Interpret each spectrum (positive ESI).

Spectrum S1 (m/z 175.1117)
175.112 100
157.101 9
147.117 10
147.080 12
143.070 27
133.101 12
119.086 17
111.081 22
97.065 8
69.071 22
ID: Ion formula C12H15O+; adduct and structure open. Possibly formed in the source. (p = 0.99). tR 6.7 min.
Peak assignments: 69.071: C5H9+ | 97.065: C6H9O+ loss of C6H6 | 111.081: C7H11O+ loss of C5H4 | 119.086: C9H11+ loss of C3H4O | 133.101: C10H13+ loss of C2H2O | 147.080: C10H11O+ loss of C2H4 | 147.117: C11H15+ loss of CO | 157.101: C12H13+ loss of H2O | 175.112: C12H15O+ precursor

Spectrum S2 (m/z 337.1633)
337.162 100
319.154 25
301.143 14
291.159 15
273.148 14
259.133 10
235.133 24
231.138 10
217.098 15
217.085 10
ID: Precursor loses H2O to 319.154, 2 H2O to 301.143, CH2O2 to 291.159, CH2O2 + H2O to 273.148. tR 6.7 min.

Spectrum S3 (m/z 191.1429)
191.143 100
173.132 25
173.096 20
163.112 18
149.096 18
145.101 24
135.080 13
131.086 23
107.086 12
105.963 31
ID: Ion formula C13H19O+; adduct and structure open. (p = 1.00). tR 7.0 min.
Peak assignments: 107.086: C8H11+ loss of C5H8O | 131.086: C10H11+ loss of C3H8O | 135.080: C9H11O+ loss of C4H8 | 145.101: C11H13+ loss of C2H6O | 149.096: C10H13O+ loss of C3H6 | 163.112: C11H15O+ loss of C2H4 | 173.132: C13H17+ loss of H2O | 191.143: C13H19O+ precursor

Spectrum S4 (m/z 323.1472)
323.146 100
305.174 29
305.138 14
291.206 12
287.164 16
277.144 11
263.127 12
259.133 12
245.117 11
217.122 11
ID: Precursor loses H2O to 305.138, C2H4O2 to 263.127, CH2O2 + H2O to 259.133. tR 7.1 min.

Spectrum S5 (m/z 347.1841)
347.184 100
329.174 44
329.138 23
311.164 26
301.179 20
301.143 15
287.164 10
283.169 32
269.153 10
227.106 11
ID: Best ion formula, uncertain: C20H27O5+. (p = 0.87). tR 7.2 min.
Peak assignments: 227.106: C15H15O2+ | 269.153: C18H21O2+ loss of C2H6O3 | 283.169: C19H23O2+ loss of CH2O2 + H2O | 287.164: C18H23O3+ loss of C2H4O2 | 301.143: C18H21O4+ loss of C2H6O | 301.179: C19H25O3+ loss of CH2O2 | 311.164: C20H23O3+ loss of 2 H2O | 347.184: C20H27O5+ precursor

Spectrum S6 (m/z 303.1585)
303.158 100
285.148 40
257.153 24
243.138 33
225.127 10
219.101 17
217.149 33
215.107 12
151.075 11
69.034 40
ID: Ion formula C18H23O4+; adduct and structure open. (p = 1.00). tR 7.2 min.
Peak assignments: 69.034: C4H5O+ | 151.075: C9H11O2+ | 215.107: C14H15O2+ loss of C4H8O2 | 219.101: C13H15O3+ loss of C5H8O | 225.127: C16H17O+ loss of C2H6O3 | 243.138: C16H19O2+ loss of C2H4O2 | 257.153: C17H21O2+ loss of CH2O2 | 303.158: C18H23O4+ precursor

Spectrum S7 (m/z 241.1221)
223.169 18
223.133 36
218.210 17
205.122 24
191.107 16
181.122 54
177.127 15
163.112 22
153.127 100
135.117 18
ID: Best ion formula, uncertain: C16H17O2+. tR 7.6 min.

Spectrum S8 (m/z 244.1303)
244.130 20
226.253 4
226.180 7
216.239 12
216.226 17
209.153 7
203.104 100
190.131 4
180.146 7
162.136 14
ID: Best ion formula, uncertain: C13H19NNaO2+. Another ion of the same compound would help confirm this. (p = 0.70). tR 7.6 min.
Peak assignments: 203.104: C11H16NaO2+ loss of C2H3N | 244.130: C13H19NNaO2+ precursor

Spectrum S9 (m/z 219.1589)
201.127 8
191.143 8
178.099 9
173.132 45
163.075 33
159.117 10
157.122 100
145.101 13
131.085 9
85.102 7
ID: [M+H]+ of C11H22O4; a weak lead is 2-(2-hydroxyethoxy)ethyl heptanoate, CCCCCCC(=O)OCCOCCO or something close to it. Class: Fatty Acyls. (p = 0.51). tR 7.6 min.
Peak assignments: 85.102: C6H13+ | 131.085: C10H11+ loss of CH12O4 | 157.122: C9H17O2+ loss of C2H6O2
Candidates for C11H22O4 [M+H]+, with the chance of each: 2-(2-hydroxyethoxy)ethyl heptanoate, CCCCCCC(=O)OCCOCCO: 0.41 | something else: 0.59

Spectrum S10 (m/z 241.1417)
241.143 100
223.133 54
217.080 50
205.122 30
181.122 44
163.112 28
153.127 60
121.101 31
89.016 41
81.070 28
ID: Precursor loses H2O to 223.133, 2 H2O to 205.122, C2H4O2 to 181.122. By mass alone: 163.112 C11H15O+, 153.127 C10H17O+, 121.101 C9H13+. tR 7.6 min.

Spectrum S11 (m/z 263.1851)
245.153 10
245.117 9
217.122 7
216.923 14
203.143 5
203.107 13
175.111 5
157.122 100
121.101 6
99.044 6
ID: Likely 2-[2-(2-hydroxyethoxy)ethoxy]ethyl heptanoate, CCCCCCC(=O)OCCOCCOCCO (C13H26O5, [M+H]+). Class: Fatty Acyls. (p = 0.70). tR 7.7 min.
Peak assignments: 99.044: C5H7O2+ | 121.101: C9H13+ | 157.122: C9H17O2+ from *CCOC(=O)CCCCCC | 175.111: C12H15O+ loss of CH12O4
Candidates for C13H26O5 [M+H]+, with the chance of each: 2-[2-(2-hydroxyethoxy)ethoxy]ethyl heptanoate, CCCCCCC(=O)OCCOCCOCCO: 0.70 | something else: 0.30

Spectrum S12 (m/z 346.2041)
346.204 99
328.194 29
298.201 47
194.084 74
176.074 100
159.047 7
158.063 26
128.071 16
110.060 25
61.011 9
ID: Best ion formula, uncertain: C17H32NO4S+. (p = 0.87). tR 7.7 min.
Peak assignments: 61.011: C2H5S+ | 110.060: C6H8NO+ | 128.071: C6H10NO2+ | 158.063: C7H12NOS+ | 159.047: C7H11O2S+ | 176.074: C7H14NO2S+ | 194.084: C7H16NO3S+ | 298.201: C16H28NO4+ loss of CH4S | 328.194: C17H30NO3S+ loss of H2O | 346.204: C17H32NO4S+ precursor

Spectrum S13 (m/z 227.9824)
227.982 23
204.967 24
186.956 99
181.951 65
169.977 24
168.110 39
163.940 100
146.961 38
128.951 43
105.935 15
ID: Likely inorganic or metal-containing ion. (p = 0.80). tR 7.7 min.

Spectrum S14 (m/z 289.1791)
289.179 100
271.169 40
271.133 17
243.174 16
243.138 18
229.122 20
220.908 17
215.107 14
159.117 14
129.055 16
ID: Ion formula C18H25O3+; adduct and structure open. (p = 0.91). tR 7.8 min.
Peak assignments: 129.055: C6H9O3+ | 159.117: C12H15+ | 215.107: C14H15O2+ loss of C4H10O | 229.122: C15H17O2+ loss of C3H8O | 243.138: C16H19O2+ loss of C2H6O | 243.174: C17H23O+ loss of CH2O2 | 289.179: C18H25O3+ precursor

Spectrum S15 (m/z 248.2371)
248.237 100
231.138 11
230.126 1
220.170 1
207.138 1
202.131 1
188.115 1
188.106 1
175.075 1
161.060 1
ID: Unassigned. tR 8.0 min.

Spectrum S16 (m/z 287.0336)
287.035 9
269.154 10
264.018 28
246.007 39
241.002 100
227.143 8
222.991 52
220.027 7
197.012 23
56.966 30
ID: Likely metal adduct ion. (p = 0.58). tR 8.0 min.

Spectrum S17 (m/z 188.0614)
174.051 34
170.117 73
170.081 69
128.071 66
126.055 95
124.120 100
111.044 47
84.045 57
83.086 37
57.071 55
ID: By mass alone: 128.071 C6H10NO2+, 126.055 C6H8NO2+, 111.044 C6H7O2+. tR 8.1 min.

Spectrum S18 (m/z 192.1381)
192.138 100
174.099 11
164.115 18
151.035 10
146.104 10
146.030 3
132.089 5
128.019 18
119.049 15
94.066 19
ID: C12H18NO+; most likely C12H17NO as [M+H]+. No structure assigned. tR 8.5 min.

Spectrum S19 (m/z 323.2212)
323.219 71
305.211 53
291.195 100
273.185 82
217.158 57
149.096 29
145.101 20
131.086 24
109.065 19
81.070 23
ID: Precursor loses H2O to 305.211, CH4O to 291.195. By mass alone: 149.096 C10H13O+, 145.101 C11H13+, 131.086 C10H11+, 109.065 C7H9O+, 81.070 C6H9+. tR 9.0 min.

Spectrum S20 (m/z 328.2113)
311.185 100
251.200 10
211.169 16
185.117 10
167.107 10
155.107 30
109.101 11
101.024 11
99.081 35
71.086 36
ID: C17H30NO5+; most likely C17H26O5 as [M+NH4]+. No structure assigned. (p = 0.85). tR 9.2 min.
Peak assignments: 71.086: C5H11+ | 99.081: C6H11O+ | 101.024: C4H5O3+ | 109.101: C8H13+ | 155.107: C9H15O2+ | 167.107: C10H15O2+ | 185.117: C10H17O3+ | 211.169: C13H23O2+ | 251.200: C16H27O2+ loss of CH3NO3 | 311.185: C17H27O5+ loss of NH3

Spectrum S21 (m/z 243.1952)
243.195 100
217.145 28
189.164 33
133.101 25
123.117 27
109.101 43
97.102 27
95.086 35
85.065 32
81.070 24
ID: C14H27O3+; most likely C14H26O3 as [M+H]+. No structure assigned. (p = 0.87). tR 9.4 min.
Peak assignments: 81.070: C6H9+ | 85.065: C5H9O+ | 95.086: C7H11+ | 97.102: C7H13+ | 109.101: C8H13+ | 123.117: C9H15+ | 133.101: C10H13+ | 189.164: C14H21+ loss of 3 H2O | 243.195: C14H27O3+ precursor

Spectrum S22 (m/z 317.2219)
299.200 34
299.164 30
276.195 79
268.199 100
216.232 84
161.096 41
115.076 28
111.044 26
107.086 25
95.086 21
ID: By mass alone: 161.096 C11H13O+, 115.076 C6H11O2+, 111.044 C6H7O2+, 107.086 C8H11+, 95.086 C7H11+. tR 9.4 min.

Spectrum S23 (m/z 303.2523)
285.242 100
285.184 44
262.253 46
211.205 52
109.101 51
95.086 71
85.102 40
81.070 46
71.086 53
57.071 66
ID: Likely the lipid MG 14:0 (C17H34O4, [M+H]+). (p = 0.82). tR 9.8 min.
Peak assignments: 57.071: C4H9+ | 71.086: C5H11+ | 81.070: C6H9+ | 85.102: C6H13+ | 95.086: C7H11+ | 109.101: C8H13+ | 211.205: C14H27O+ loss of C3H8O3 | 285.242: C17H33O3+ loss of H2O

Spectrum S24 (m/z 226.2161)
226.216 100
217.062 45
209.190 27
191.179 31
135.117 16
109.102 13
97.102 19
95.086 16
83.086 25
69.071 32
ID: Ion formula C14H28NO+; adduct and structure open. Class: Fatty Acyls. (p = 1.00). tR 10.1 min.
Peak assignments: 69.071: C5H9+ | 83.086: C6H11+ | 95.086: C7H11+ | 97.102: C7H13+ | 109.102: C8H13+ | 191.179: C14H23+ loss of H2O + NH3 | 209.190: C14H25O+ loss of NH3 | 226.216: C14H28NO+ precursor

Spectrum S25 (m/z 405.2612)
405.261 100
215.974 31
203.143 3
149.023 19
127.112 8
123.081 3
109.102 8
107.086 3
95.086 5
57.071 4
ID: By mass alone: 127.112 C8H15O+, 123.081 C8H11O+, 109.102 C8H13+, 107.086 C8H11+, 95.086 C7H11+. tR 10.2 min.

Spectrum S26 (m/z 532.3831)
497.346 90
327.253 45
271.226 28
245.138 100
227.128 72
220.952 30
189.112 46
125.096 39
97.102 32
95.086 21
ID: Best ion formula, uncertain: C28H54NO8+. tR 10.4 min.
Peak assignments: 95.086: C7H11+ | 97.102: C7H13+ | 125.096: C8H13O+ | 189.112: C9H17O4+ | 227.128: C12H19O4+ | 245.138: C12H21O5+ | 271.226: C16H31O3+ | 327.253: C19H35O4+

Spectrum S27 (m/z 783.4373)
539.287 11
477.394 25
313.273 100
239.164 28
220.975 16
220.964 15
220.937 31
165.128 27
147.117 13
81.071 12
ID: By mass alone: 165.128 C11H17O+, 147.117 C11H15+. tR 10.4 min.

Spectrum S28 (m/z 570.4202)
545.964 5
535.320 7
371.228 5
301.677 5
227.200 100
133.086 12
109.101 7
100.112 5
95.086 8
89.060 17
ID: C28H60NO10+; most likely C28H56O10 as [M+NH4]+. No structure assigned. (p = 0.80). tR 10.4 min.
Peak assignments: 89.060: C4H9O2+ | 95.086: C7H11+ | 109.101: C8H13+ | 133.086: C6H13O3+ | 227.200: C14H27O2+ | 371.228: C16H35O9+
Candidates for C28H56O10 [M+NH4]+, with the chance of each: CCCCCCCCCCCC(=O)OCCOCCOCCOCCOCCOCCOCCOCCO: 0.44 | something else: 0.56

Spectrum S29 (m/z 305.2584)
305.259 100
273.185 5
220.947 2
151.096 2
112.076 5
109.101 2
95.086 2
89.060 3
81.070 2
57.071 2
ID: By mass alone: 112.076 C6H10NO+, 109.101 C8H13+, 95.086 C7H11+, 89.060 C4H9O2+. Commonly read as 89.060 (polyethylene glycol unit), though other structures fit. tR 10.6 min.

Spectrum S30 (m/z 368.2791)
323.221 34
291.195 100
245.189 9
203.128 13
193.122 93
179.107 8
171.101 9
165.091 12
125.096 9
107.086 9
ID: C21H38NO4+; most likely C21H34O4 as [M+NH4]+. No structure assigned. (p = 0.82). tR 10.6 min.
Peak assignments: 107.086: C8H11+ | 125.096: C8H13O+ | 165.091: C10H13O2+ | 171.101: C9H15O3+ | 179.107: C11H15O2+ | 193.122: C12H17O2+ | 203.128: C10H19O4+ | 291.195: C18H27O3+ loss of C3H11NO | 323.221: C19H31O4+ loss of C2H7N

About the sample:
Source given for the study: environmental samples
Study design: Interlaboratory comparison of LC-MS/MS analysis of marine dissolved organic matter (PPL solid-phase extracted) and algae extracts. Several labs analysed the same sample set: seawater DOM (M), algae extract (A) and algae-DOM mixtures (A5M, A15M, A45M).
Sample: method: laboratory 8; material: algae extract 45% in marine DOM; extract: PPL solid-phase extraction
Dataset: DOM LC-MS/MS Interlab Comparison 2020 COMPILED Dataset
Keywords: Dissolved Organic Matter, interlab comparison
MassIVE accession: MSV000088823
